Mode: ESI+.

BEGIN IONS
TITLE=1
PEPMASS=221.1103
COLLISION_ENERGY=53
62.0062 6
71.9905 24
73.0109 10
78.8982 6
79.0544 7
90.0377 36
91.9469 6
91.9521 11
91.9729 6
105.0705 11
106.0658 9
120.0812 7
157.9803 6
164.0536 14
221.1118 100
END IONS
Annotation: [M+H]+ of C12H16N2S; best candidate, uncertain: Xylazine, Cc1cccc(C)c1NC1=NCCCS1. Class: Benzene and substituted derivatives. The spectrum may be mixed. Eluted at 835 s.
Chance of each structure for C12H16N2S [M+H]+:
Xylazine, Cc1cccc(C)c1NC1=NCCCS1: 0.50
other: 0.50

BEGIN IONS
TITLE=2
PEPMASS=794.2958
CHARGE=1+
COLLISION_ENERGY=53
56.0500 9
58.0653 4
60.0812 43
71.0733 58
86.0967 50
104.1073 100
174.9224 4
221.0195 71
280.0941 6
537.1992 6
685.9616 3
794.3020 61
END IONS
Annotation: No annotation. Eluted at 835 s.

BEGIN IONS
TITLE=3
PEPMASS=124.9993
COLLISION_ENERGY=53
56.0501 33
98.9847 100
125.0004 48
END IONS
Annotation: Likely formula C2H5O4P ([M+H]+, ion C2H6O4P+). A better scan would help confirm this. Eluted at 835 s.

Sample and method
Sample origin: Rattus norvegicus
Acquired on: Thermo Q Exactive Orbitrap
Health: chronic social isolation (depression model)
Treatment: vehicle (saline)
Material: serum
Time: 3 weeks treatment
Sample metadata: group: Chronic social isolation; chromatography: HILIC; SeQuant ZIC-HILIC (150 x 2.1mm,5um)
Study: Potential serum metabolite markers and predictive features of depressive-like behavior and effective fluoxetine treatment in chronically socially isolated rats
